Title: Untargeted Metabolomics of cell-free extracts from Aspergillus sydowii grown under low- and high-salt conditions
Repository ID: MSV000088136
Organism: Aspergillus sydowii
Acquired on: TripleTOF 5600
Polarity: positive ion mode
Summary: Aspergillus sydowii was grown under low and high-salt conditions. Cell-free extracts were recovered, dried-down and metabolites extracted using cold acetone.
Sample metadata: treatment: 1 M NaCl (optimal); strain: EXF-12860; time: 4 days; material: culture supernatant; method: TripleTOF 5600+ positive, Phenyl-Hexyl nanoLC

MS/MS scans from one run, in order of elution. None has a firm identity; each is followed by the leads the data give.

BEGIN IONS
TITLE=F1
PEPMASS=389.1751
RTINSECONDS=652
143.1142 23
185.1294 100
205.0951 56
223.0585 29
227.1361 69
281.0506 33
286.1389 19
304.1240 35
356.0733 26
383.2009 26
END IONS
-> Formula: undetermined. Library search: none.

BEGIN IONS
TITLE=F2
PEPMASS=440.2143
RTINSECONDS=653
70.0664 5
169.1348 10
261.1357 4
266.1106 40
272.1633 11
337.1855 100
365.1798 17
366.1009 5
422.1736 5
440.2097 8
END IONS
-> Likely formula C19H29N5O7 ([M+H]+, ion C19H30N5O7+). A better scan would help confirm this.
Assigned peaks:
m/z 70.0664 C4H8N+
m/z 169.1348 C9H17N2O+
m/z 266.1106 C7H16N5O6+
m/z 337.1855 C16H25N4O4+
m/z 365.1798 C17H25N4O5+ (loss of C2H5NO2)
m/z 440.2097 C19H30N5O7+ (precursor)
Structure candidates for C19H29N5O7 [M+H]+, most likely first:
CC(C)C(NC(=O)C1CCCN1C(=O)CNC(=O)C1CCC(=O)N1)C(=O)NCC(=O)O (in silico), p=18%
none of these, p=82%

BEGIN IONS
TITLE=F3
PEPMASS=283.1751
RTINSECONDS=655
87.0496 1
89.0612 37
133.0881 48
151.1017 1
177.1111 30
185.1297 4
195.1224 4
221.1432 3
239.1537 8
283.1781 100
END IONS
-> Tentative composition C12H27O7+. A better scan would help confirm this.
Assigned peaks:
m/z 89.0612 C4H9O2+
m/z 177.1111 C8H17O4+
m/z 195.1224 C8H19O5+ (loss of C4H8O2)
m/z 283.1781 C12H27O7+ (precursor)

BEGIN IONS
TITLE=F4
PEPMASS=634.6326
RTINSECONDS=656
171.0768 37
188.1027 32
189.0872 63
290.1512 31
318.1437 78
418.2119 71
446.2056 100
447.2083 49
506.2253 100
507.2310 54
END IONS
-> Formula: undetermined. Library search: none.

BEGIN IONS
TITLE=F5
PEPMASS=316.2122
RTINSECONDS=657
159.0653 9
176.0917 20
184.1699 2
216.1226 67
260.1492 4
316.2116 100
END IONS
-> [M+H]+ of C16H29NO5; best candidate, uncertain: COC(=O)CCC(=O)OCCN1C(C)(C)CC(O)CC1(C)C.
Assigned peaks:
m/z 159.0653 C7H11O4+
m/z 176.0917 C7H14NO4+
m/z 216.1226 C10H18NO4+
m/z 260.1492 C12H22NO5+ (loss of C4H8)
m/z 316.2116 C16H30NO5+ (precursor)
Structure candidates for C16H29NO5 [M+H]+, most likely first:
COC(=O)CCC(=O)OCCN1C(C)(C)CC(O)CC1(C)C, p=64%
C=C(CC(=O)OC)OOCCN1C(C)(C)CC(O)CC1(C)C, p=6%
COC(=O)CCC(=O)OCCN1C(C)(C)CCC(O)C1(C)C, p=3%
none of these, p=27%

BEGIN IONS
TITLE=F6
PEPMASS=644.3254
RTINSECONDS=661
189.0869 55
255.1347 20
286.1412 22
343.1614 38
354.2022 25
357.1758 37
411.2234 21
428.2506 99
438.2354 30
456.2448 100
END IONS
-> Likely formula C27H45N7O11 ([M+H]+, ion C27H46N7O11+). A better scan would help confirm this.

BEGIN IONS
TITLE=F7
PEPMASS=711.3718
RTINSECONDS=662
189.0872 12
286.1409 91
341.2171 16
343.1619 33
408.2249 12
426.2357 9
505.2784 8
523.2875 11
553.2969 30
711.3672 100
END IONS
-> Formula candidates: C35H55N2O13+ 0.13. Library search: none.

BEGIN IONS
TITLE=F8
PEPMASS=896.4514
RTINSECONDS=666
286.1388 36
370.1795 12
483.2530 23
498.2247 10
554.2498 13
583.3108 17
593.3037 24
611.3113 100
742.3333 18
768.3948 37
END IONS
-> Tentative composition C38H62N11O14+. This ion alone may not settle the call.

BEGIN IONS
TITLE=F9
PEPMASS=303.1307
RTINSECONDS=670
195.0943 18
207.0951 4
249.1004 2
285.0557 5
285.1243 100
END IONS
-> Likely formula C16H18N2O4 ([M+H]+, ion C16H19N2O4+).
Assigned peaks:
m/z 285.1243 C16H17N2O3+ (loss of H2O)

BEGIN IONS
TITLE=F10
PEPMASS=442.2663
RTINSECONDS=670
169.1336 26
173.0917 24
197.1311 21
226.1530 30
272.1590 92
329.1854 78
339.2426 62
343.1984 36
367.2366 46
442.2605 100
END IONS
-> Neutral losses: C2H5NO2 to 367.2366. Formula: undetermined. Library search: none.

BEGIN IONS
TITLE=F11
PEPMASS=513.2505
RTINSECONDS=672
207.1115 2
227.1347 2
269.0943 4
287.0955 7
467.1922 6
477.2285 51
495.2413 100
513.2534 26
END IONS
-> Neutral losses: H2O to 495.2413, 2 H2O to 477.2285. Formula: undetermined. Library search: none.

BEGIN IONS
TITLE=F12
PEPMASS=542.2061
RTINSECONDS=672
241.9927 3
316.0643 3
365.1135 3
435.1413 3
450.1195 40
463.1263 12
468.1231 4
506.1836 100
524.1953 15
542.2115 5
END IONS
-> Neutral losses: H2O to 524.1953, 2 H2O to 506.1836. Formula: undetermined. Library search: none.

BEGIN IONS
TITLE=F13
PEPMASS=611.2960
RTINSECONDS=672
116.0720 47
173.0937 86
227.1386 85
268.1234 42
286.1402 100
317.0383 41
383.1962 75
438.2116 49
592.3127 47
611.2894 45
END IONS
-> Low-mass fragments fit 116.0720 C5H10NO2+. Formula: undetermined. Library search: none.

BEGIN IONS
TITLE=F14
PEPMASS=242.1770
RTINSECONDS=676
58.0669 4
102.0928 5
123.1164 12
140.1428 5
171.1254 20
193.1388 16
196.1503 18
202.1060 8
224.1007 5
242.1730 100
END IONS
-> Low-mass fragments fit 140.1428 C9H18N+, 102.0928 C5H12NO+. Formula: undetermined. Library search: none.

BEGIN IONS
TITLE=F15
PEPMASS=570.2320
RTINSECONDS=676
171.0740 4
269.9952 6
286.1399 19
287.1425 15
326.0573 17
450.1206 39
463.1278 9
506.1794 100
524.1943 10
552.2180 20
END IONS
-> Neutral losses: C2H6O to 524.1943. Formula: undetermined. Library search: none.

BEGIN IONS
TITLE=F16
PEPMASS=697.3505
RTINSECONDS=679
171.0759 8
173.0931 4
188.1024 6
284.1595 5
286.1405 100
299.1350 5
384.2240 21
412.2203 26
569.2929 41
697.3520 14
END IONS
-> [M+H]+ of C30H48N8O11; a weak lead is CC(C)CC(NC(=O)CNC(=O)C1CC(O)CN1C(=O)C(C)NC(=O)CN)C(=O)N1CC(O)CC1C(=O)NCC(=O)N1CCCC1C(=O)O or something close to it.
Assigned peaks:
m/z 171.0759 C7H11N2O3+
m/z 173.0931 C7H13N2O3+
m/z 188.1024 C7H14N3O3+
m/z 697.3520 C30H49N8O11+ (precursor)
Structure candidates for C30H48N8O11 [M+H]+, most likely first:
CC(C)CC(NC(=O)CNC(=O)C1CC(O)CN1C(=O)C(C)NC(=O)CN)C(=O)N1CC(O)CC1C(=O)NCC(=O)N1CCCC1C(=O)O, p=10%
none of these, p=90%

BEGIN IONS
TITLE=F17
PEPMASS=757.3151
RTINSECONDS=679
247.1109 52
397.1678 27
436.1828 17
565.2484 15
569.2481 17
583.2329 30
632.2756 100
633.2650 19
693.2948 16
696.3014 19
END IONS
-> Neutral losses: CH2O2 + H2O to 693.2948. Formula: undetermined. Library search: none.

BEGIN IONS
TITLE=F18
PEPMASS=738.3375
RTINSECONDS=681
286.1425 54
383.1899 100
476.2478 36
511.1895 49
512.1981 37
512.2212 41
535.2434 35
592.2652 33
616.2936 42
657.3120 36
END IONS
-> Formula candidates: C40H53NO10P+ 0.16. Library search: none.

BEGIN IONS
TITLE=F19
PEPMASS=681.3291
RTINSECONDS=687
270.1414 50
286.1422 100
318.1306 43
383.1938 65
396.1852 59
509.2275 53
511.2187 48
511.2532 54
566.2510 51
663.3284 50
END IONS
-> Formula: undetermined. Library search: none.

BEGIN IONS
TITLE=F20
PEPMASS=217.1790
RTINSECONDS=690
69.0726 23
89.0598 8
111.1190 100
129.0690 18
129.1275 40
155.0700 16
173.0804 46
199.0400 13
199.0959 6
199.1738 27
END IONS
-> Tentative composition C12H25O3+. This ion alone may not settle the call.

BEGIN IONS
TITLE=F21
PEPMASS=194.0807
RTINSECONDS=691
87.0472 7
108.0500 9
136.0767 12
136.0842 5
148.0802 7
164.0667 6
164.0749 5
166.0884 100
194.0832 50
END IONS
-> Tentative composition C10H12NO3+. This spectrum alone may not be enough to confirm it.

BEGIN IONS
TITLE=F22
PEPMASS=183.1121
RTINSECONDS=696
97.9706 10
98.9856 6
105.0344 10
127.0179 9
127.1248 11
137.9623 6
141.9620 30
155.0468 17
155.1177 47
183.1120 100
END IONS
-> Neutral losses: CO to 155.1177. Low-mass fragments fit 127.1248 C7H15N2+. Formula: undetermined. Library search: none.

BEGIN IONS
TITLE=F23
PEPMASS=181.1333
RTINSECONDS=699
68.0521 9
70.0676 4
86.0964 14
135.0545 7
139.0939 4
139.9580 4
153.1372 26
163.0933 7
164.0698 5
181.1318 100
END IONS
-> Tentative composition C10H17N2O+.
Assigned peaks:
m/z 86.0964 C5H12N+ (loss of C5H5NO)
m/z 153.1372 C9H17N2+ (loss of CO)
m/z 181.1318 C10H17N2O+ (precursor)

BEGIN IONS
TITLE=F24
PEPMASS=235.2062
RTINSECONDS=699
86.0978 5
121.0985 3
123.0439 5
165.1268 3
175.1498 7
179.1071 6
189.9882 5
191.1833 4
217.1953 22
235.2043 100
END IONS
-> Neutral losses: H2O to 217.1953. Formula: undetermined. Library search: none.

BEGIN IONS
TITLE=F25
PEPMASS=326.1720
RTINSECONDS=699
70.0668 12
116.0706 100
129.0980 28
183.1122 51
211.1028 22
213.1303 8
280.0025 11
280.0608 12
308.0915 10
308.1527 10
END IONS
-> Low-mass fragments fit 116.0706 C5H10NO2+, 70.0668 C4H8N+. Formula: undetermined. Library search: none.

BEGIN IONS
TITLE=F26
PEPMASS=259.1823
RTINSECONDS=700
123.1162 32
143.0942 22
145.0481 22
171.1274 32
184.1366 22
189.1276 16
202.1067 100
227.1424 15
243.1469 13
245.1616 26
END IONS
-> Formula: undetermined. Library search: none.

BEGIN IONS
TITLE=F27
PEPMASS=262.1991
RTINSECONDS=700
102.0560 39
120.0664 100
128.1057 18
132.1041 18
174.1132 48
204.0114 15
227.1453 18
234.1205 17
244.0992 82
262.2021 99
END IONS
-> Formula: undetermined. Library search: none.

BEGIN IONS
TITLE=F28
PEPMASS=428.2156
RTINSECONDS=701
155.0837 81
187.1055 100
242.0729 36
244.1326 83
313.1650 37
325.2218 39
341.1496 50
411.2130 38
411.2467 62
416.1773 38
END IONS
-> Formula: undetermined. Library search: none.

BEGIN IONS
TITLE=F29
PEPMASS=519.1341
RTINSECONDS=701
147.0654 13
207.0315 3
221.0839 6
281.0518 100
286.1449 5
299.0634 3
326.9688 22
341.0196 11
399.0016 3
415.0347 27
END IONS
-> Reads as siloxane background ion.

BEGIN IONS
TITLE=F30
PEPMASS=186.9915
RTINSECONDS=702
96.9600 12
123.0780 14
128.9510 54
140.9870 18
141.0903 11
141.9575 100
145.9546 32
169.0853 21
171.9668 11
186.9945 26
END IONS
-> Reads as inorganic or metal-containing ion.

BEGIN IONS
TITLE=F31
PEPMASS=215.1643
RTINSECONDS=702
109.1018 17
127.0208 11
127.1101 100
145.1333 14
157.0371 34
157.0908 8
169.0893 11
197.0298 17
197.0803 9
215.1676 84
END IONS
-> Low-mass fragments fit 109.1018 C8H13+. Formula: undetermined. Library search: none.

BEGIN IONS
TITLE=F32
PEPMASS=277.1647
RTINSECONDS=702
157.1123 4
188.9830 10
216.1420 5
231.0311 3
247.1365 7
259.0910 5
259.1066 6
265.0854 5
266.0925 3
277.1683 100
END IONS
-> Formula: undetermined. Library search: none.

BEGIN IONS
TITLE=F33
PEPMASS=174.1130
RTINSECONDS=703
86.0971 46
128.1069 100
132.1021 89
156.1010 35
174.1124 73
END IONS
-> [M+H]+ of C8H15NO3; a weak lead is N-acetyl-l-leucine, CC(=O)NC(CC(C)C)C(=O)O or something close to it. Likely class: Carboxylic acids and derivatives.
Assigned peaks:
m/z 86.0971 C5H12N+ (loss of C3H4O3)
m/z 128.1069 C7H14NO+ (loss of CH2O2)
m/z 132.1021 C6H14NO2+ (loss of C2H2O)
m/z 156.1010 C8H14NO2+ (loss of H2O)
m/z 174.1124 C8H16NO3+ (precursor)
Structure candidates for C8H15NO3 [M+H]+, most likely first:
N-acetyl-l-leucine, CC(=O)NC(CC(C)C)C(=O)O, p=62%
N-Acetyl-allo-isoleucine, CCC(C)C(NC(C)=O)C(=O)O, p=6%
N-acetyl-d-norleucine, CCCCC(NC(C)=O)C(=O)O, p=6%
none of these, p=26%

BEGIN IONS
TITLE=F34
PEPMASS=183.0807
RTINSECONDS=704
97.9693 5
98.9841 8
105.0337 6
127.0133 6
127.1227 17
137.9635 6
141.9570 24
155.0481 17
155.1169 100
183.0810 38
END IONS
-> Tentative composition C13H11O+.
